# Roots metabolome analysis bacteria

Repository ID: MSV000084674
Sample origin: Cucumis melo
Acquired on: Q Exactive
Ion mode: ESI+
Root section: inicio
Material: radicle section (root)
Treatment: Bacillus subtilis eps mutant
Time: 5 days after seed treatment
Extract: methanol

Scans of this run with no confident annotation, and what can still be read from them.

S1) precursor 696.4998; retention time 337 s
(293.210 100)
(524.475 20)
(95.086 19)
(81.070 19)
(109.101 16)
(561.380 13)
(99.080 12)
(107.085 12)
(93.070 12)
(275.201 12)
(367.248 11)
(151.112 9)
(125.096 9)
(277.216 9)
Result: By mass alone: 151.112 C10H15O+, 125.096 C8H13O+, 109.101 C8H13+, 107.085 C8H11+, 99.080 C6H11O+, 95.086 C7H11+, 93.070 C7H9+, 81.070 C6H9+.

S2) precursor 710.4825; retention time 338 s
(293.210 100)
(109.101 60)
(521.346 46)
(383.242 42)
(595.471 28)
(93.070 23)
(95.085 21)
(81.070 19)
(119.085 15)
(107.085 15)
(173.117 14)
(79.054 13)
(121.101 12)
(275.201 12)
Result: Best ion formula, uncertain: C39H68NO10+. (p = 0.53).
Assigned peaks: 79.054 = C6H7+; 81.070 = C6H9+; 93.070 = C7H9+; 95.085 = C7H11+; 107.085 = C8H11+; 109.101 = C8H13+; 119.085 = C9H11+; 121.101 = C9H13+; 173.117 = C9H17O3+; 275.201 = C18H27O2+; 293.210 = C18H29O3+; 383.242 = C21H35O6+; 521.346 = C30H49O7+

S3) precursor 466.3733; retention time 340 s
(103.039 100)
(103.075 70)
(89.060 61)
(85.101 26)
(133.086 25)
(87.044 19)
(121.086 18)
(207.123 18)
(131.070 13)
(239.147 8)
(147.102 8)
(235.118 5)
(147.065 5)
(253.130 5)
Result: Best ion formula, uncertain: C24H52NO7+. (p = 0.52).
Ranked candidates for C24H48O7 [M+NH4]+: CCCCCCCCCCCCCCOCCOCCOCCOCCOCC(=O)O, p=0.31; none of these, p=0.69
Assigned peaks: 85.101 = C6H13+; 87.044 = C4H7O2+; 103.039 = C4H7O3+; 103.075 = C5H11O2+; 121.086 = C5H13O3+; 131.070 = C6H11O3+; 147.065 = C6H11O4+; 147.102 = C7H15O3+; 207.123 = C9H19O5+; 235.118 = C10H19O6+; 239.147 = C10H23O6+

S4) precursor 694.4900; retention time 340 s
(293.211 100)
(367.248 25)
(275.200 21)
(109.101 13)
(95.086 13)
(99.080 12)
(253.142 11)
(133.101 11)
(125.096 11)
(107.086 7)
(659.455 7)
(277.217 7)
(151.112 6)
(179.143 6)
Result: C39H68NO9+; most likely C39H64O9 as [M+NH4]+. No structure assigned. (p = 0.82).
Assigned peaks: 95.086 = C7H11+; 99.080 = C6H11O+; 107.086 = C8H11+; 109.101 = C8H13+; 125.096 = C8H13O+; 133.101 = C10H13+; 151.112 = C10H15O+; 179.143 = C12H19O+; 275.200 = C18H27O2+; 277.217 = C18H29O2+; 293.211 = C18H29O3+; 367.248 = C21H35O5+

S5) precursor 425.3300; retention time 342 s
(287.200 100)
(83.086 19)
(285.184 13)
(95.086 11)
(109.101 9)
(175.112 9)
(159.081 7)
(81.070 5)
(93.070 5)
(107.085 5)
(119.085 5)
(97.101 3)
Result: By mass alone: 109.101 C8H13+, 107.085 C8H11+, 95.086 C7H11+, 93.070 C7H9+, 83.086 C6H11+, 81.070 C6H9+.

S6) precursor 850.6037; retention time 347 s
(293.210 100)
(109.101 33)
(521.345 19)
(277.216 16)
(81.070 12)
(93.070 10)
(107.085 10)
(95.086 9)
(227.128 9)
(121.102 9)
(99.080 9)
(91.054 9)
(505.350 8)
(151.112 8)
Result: By mass alone: 151.112 C10H15O+, 121.102 C9H13+, 109.101 C8H13+, 107.085 C8H11+, 99.080 C6H11O+, 95.086 C7H11+, 93.070 C7H9+, 91.054 C7H7+, 81.070 C6H9+.

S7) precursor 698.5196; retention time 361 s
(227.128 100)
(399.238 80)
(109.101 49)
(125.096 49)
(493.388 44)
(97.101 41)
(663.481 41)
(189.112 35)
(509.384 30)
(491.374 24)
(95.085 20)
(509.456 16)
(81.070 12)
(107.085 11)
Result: Best ion formula, uncertain: C39H72NO9+.
Assigned peaks: 81.070 = C6H9+; 95.085 = C7H11+; 97.101 = C7H13+; 107.085 = C8H11+; 109.101 = C8H13+; 125.096 = C8H13O+; 189.112 = C9H17O4+; 227.128 = C12H19O4+; 399.238 = C21H35O7+; 491.374 = C30H51O5+; 493.388 = C30H53O5+; 509.384 = C30H53O6+; 509.456 = C32H61O4+; 663.481 = C39H67O8+ loss of H2O + NH3

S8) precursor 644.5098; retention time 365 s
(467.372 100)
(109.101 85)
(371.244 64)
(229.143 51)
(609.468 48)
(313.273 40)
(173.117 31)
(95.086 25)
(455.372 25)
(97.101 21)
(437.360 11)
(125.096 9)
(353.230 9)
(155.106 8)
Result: Best ion formula, uncertain: C36H70NO8+.
Assigned peaks: 95.086 = C7H11+; 97.101 = C7H13+; 109.101 = C8H13+; 125.096 = C8H13O+; 155.106 = C9H15O2+; 173.117 = C9H17O3+; 229.143 = C12H21O4+; 313.273 = C19H37O3+; 371.244 = C20H35O6+; 437.360 = C27H49O4+; 455.372 = C27H51O5+; 467.372 = C28H51O5+

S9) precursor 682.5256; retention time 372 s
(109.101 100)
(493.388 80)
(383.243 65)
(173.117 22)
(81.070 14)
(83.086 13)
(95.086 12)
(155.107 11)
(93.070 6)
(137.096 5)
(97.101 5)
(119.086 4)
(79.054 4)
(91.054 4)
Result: Best ion formula, uncertain: C39H72NO8+.
Assigned peaks: 81.070 = C6H9+; 83.086 = C6H11+; 93.070 = C7H9+; 95.086 = C7H11+; 97.101 = C7H13+; 109.101 = C8H13+; 119.086 = C9H11+; 137.096 = C9H13O+; 155.107 = C9H15O2+; 173.117 = C9H17O3+; 383.243 = C21H35O6+; 493.388 = C30H53O5+

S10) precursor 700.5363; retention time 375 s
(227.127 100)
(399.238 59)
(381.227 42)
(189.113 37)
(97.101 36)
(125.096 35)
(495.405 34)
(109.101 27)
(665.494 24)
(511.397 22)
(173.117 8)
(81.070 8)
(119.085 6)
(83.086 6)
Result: Best ion formula, uncertain: C39H74NO9+.
Assigned peaks: 81.070 = C6H9+; 83.086 = C6H11+; 97.101 = C7H13+; 109.101 = C8H13+; 119.085 = C9H11+; 125.096 = C8H13O+; 173.117 = C9H17O3+; 189.113 = C9H17O4+; 227.127 = C12H19O4+; 381.227 = C21H33O6+; 399.238 = C21H35O7+; 495.405 = C30H55O5+; 511.397 = C30H55O6+

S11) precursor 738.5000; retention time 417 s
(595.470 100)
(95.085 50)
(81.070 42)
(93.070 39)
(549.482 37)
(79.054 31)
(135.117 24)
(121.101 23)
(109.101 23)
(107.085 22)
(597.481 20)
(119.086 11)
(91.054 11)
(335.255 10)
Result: Best ion formula, uncertain: C39H74NNaO8P+. Another ion of the same compound would help confirm this. (p = 0.77).
Assigned peaks: 79.054 = C6H7+; 81.070 = C6H9+; 91.054 = C7H7+; 93.070 = C7H9+; 95.085 = C7H11+; 107.085 = C8H11+; 109.101 = C8H13+; 119.086 = C9H11+; 121.101 = C9H13+; 135.117 = C10H15+; 335.255 = C19H36NaO3+

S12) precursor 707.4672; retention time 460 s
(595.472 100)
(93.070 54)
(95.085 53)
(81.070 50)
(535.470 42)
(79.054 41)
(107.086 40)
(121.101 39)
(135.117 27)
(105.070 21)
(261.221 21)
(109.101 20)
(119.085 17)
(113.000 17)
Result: [M+H]+ of C40H67O8P; a weak lead is CCC=CCC=CCC=CCCCCCCCC(=O)OCC(COP(=O)(O)OC)OC(=O)CCCCCCCC=CCC=CCC=CCC or something close to it. (p = 0.55).
Ranked candidates for C40H67O8P [M+H]+: CCC=CCC=CCC=CCCCCCCCC(=O)OCC(COP(=O)(O)OC)OC(=O)CCCCCCCC=CCC=CCC=CCC, p=0.55; CCC=CCC=CCC=CCCCCCCCCCC(=O)OC(COC(=O)CCCCCC=CCC=CCC=CCC)COP(=O)(O)OC, p=0.04; CCC=CCC=CCC=CCC=CCCCCCC(=O)OC(COC(=O)CCCCCCCC=CCC=CCCCC)COP(=O)(O)OC (in silico), p=0.04; none of these, p=0.37
Assigned peaks: 79.054 = C6H7+; 81.070 = C6H9+; 93.070 = C7H9+; 95.085 = C7H11+; 105.070 = C8H9+; 107.086 = C8H11+; 109.101 = C8H13+; 113.000 = CH6O4P+; 119.085 = C9H11+; 121.101 = C9H13+; 135.117 = C10H15+; 261.221 = C18H29O+; 535.470 = C34H63O4+; 595.472 = C39H63O4+

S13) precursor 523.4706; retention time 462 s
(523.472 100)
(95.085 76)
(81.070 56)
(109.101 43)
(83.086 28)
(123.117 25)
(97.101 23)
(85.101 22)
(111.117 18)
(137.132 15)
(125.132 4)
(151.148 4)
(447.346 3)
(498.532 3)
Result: Best ion formula, uncertain: C33H63O4+. (p = 0.66).
Assigned peaks: 81.070 = C6H9+; 83.086 = C6H11+; 85.101 = C6H13+; 95.085 = C7H11+; 97.101 = C7H13+; 109.101 = C8H13+; 111.117 = C8H15+; 123.117 = C9H15+; 125.132 = C9H17+; 137.132 = C10H17+; 151.148 = C11H19+; 523.472 = C33H63O4+ (precursor)

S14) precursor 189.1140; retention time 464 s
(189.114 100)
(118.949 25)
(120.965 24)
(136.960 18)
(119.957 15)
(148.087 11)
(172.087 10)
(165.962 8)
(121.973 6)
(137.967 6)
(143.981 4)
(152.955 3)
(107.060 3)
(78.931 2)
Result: Likely inorganic or metal-containing ion. (p = 0.80)

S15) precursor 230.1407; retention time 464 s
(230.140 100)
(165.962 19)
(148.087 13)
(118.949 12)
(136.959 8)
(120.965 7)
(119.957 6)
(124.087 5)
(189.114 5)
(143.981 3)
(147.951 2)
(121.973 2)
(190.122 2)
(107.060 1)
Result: Best ion formula, uncertain: C12H16N5+. This spectrum alone may not be enough to confirm it.
